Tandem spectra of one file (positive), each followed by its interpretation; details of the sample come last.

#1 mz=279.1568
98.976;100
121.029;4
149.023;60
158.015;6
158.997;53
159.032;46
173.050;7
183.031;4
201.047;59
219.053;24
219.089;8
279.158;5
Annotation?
Likely calcium adduct ion: CaC10H27N2O4+. Eluted at 672 s.

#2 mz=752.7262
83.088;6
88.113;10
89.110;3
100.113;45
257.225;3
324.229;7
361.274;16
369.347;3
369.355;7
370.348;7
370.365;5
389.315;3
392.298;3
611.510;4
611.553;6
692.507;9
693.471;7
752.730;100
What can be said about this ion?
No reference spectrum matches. Formula: undetermined. By mass alone: 100.113 C6H14N+, 88.113 C5H14N+. Eluted at 673 s.

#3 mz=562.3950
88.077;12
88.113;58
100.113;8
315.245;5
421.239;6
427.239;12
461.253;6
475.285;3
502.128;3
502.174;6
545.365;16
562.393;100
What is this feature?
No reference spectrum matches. Formula: undetermined. By mass alone: 100.113 C6H14N+, 88.113 C5H14N+. Eluted at 675 s.

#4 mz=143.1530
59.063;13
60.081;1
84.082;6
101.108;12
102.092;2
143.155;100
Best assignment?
Likely formula C8H18N2 ([M+H]+, ion C8H19N2+). Eluted at 677 s.

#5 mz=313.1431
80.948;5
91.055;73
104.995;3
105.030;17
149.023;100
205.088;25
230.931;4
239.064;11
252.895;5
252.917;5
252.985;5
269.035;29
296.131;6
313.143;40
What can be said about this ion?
[M+H]+ of C19H20O4; probably Benzyl butyl phthalate, CCCCOC(=O)c1ccccc1C(=O)OCc1ccccc1 or a near isomer. This scan alone may not settle the call. Eluted at 683 s.
Structure candidates for C19H20O4 [M+H]+, most likely first: Benzyl butyl phthalate, CCCCOC(=O)c1ccccc1C(=O)OCc1ccccc1, p=85%; other, p=15%
Assigned peaks: 313.143: C19H21O4+ precursor; 205.088: C12H13O3+; 149.023: C8H5O3+; 91.055: C7H7+

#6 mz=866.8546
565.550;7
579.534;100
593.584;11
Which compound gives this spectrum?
The ion is C55H112NO5+. This scan alone may not settle the call. Eluted at 684 s.

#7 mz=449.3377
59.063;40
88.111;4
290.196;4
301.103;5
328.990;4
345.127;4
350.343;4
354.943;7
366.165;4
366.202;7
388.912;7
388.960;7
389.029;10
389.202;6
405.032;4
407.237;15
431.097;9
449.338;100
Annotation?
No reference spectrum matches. Formula: undetermined. By mass alone: 88.111 C5H14N+. Eluted at 689 s.

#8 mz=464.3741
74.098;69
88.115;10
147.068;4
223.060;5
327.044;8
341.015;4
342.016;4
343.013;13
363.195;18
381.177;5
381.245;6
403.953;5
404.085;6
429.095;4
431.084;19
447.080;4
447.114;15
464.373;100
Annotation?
Best ion formula, uncertain: C28H50NO4+. Eluted at 690 s.

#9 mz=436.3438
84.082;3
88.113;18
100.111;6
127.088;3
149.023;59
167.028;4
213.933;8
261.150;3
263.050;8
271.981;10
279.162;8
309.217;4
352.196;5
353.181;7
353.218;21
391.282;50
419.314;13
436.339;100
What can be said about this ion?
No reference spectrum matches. Formula: undetermined. By mass alone: 100.111 C6H14N+, 88.113 C5H14N+. Eluted at 702 s.

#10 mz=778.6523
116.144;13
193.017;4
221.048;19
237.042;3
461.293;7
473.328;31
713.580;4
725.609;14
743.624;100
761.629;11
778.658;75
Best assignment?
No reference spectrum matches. Formula: undetermined. Precursor loses NH3 to 761.629. By mass alone: 116.144 C7H18N+. Eluted at 704 s.

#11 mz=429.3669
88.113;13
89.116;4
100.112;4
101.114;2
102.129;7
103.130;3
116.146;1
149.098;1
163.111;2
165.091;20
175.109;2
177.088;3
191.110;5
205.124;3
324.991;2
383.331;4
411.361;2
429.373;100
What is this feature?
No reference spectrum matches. Ranked ion formulas (unconfirmed): C24H49N2O4+ 0.33. By mass alone: 102.129 C6H16N+, 100.112 C6H14N+, 88.113 C5H14N+. Eluted at 714 s.

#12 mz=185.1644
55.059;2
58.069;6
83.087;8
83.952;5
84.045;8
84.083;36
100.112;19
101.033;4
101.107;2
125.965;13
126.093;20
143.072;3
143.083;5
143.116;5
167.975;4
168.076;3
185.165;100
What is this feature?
Best ion formula, uncertain: C10H21N2O+. This scan alone may not settle the call. Eluted at 718 s.

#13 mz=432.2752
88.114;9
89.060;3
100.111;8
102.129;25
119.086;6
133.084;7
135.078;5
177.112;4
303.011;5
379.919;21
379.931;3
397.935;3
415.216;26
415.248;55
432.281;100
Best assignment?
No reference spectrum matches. Formula: undetermined. Precursor loses NH3 to 415.248. By mass alone: 119.086 C9H11+, 102.129 C6H16N+, 100.111 C6H14N+, 89.060 C4H9O2+. Eluted at 731 s.

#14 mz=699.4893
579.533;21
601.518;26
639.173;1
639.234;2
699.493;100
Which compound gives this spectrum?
Tentatively the lipid PA 34:0 (C37H73O8P, [M+Na]+). This scan alone may not settle the call. Eluted at 734 s.
Assigned peaks: 699.493: C37H73NaO8P+ precursor; 601.518: C37H70NaO4+ (loss of H3PO4); 579.533: C35H72NaO4+

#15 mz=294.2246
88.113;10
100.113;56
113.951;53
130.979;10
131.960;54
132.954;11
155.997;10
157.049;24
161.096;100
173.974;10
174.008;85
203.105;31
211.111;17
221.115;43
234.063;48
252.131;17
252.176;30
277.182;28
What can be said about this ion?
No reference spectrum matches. Formula: undetermined. By mass alone: 100.113 C6H14N+, 88.113 C5H14N+. Eluted at 753 s.

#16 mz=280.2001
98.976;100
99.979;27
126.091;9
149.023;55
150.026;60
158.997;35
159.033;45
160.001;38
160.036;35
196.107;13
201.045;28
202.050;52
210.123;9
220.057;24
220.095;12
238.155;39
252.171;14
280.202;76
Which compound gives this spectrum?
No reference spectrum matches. Formula: undetermined. Precursor loses C2H4 to 252.171, C3H6 to 238.155. Eluted at 769 s.

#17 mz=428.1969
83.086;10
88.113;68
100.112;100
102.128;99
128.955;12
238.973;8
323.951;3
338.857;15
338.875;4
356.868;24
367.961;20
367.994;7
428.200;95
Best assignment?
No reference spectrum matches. Ranked ion formulas (unconfirmed): C26H26N3O3+ 0.34; C24H31NO4P+ 0.13. By mass alone: 102.128 C6H16N+, 100.112 C6H14N+, 88.113 C5H14N+, 83.086 C6H11+. Eluted at 788 s.

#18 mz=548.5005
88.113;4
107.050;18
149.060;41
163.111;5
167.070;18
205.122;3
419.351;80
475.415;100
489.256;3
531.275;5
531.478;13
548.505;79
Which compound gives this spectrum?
[M+NH4]+ of C35H62O3; probably Irganox 1076, CCCCCCCCCCCCCCCCCCOC(=O)CCc1cc(C(C)(C)C)c(O)c(C(C)(C)C)c1 or a near isomer. Eluted at 806 s.
Structure candidates for C35H62O3 [M+NH4]+, most likely first: Irganox 1076, CCCCCCCCCCCCCCCCCCOC(=O)CCc1cc(C(C)(C)C)c(O)c(C(C)(C)C)c1, p=45%; octadecyl 3-(2,3-ditert-butyl-4-hydroxyphenyl)propanoate, CCCCCCCCCCCCCCCCCCOC(=O)CCc1ccc(O)c(C(C)(C)C)c1C(C)(C)C, p=3%; other, p=52%
Assigned peaks: 548.505: C35H66NO3+ precursor; 531.478: C35H63O3+ (loss of NH3); 475.415: C31H55O3+ (loss of C4H11N); 419.351: C27H47O3+; 167.070: C9H11O3+; 163.111: C11H15O+; 149.060: C9H9O2+; 107.050: C7H7O+

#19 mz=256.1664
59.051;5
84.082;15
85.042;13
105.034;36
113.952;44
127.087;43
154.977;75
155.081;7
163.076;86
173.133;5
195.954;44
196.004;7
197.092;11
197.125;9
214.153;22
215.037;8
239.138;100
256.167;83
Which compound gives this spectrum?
Best ion formula, uncertain: C12H22N3O3+. This scan alone may not settle the call. Eluted at 873 s.
Assigned peaks: 256.167: C12H22N3O3+ precursor; 239.138: C12H19N2O3+ (loss of NH3); 197.092: C9H13N2O3+ (loss of C3H9N); 163.076: C10H11O2+ (loss of C2H11N3O); 155.081: C7H11N2O2+; 127.087: C6H11N2O+; 105.034: C7H5O+

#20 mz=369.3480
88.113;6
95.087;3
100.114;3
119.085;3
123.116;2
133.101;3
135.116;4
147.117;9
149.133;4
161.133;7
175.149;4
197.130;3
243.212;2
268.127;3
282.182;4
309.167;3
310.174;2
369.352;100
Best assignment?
Best ion formula, uncertain: C27H45+. Eluted at 877 s.

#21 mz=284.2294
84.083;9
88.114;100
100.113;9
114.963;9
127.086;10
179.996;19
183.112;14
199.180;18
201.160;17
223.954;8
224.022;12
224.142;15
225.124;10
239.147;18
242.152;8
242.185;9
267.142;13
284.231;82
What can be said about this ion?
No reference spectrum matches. Formula: undetermined. Eluted at 903 s.

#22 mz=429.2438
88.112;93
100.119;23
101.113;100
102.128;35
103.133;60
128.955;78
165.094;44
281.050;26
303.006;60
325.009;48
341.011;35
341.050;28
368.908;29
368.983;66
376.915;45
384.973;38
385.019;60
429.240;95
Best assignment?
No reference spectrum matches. Formula: undetermined. By mass alone: 102.128 C6H16N+, 88.112 C5H14N+. Eluted at 912 s.

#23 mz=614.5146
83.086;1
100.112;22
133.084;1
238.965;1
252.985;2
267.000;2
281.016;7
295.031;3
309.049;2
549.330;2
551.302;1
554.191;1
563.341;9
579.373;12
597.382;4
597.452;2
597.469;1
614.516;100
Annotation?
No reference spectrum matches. Formula: undetermined. By mass alone: 100.112 C6H14N+, 83.086 C6H11+. Eluted at 915 s.

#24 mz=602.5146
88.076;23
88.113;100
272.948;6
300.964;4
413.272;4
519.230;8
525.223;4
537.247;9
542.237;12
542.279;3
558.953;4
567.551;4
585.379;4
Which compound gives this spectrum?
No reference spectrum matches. Ranked ion formulas (unconfirmed): C38H68NO4+ 0.20. By mass alone: 88.113 C5H14N+, 88.076 C4H10NO+. Eluted at 959 s.

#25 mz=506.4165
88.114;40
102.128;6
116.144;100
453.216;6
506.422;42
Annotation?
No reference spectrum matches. Formula: undetermined. By mass alone: 116.144 C7H18N+, 102.128 C6H16N+. Eluted at 981 s.

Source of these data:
Sample origin: Homo sapiens
Study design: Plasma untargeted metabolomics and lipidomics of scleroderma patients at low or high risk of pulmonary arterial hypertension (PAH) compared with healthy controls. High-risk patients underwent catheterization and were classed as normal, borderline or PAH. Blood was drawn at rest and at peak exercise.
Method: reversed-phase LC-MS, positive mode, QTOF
Material: plasma
Treatment: rest
Clinical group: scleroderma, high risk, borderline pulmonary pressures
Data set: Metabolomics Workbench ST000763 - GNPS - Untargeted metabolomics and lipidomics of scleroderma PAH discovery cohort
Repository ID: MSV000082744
